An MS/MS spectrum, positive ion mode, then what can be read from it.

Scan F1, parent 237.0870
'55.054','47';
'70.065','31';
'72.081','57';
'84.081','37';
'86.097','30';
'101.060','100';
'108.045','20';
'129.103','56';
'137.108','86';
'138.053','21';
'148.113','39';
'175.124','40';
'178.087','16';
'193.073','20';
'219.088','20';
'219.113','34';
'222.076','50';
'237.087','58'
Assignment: Ion formula probably C11H13N2O4+. This scan alone may not settle the call. Energy setting: 30.

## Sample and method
MS platform: Thermo Orbitrap Exploris 480
Study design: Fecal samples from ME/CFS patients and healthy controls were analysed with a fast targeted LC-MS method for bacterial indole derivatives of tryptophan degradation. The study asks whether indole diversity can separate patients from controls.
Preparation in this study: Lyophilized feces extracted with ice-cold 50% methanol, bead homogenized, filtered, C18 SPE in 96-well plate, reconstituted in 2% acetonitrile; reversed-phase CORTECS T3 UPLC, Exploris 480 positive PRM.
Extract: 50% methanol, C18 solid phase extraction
Clinical group: healthy control
Material: feces
Sample metadata: condition: Control
Project: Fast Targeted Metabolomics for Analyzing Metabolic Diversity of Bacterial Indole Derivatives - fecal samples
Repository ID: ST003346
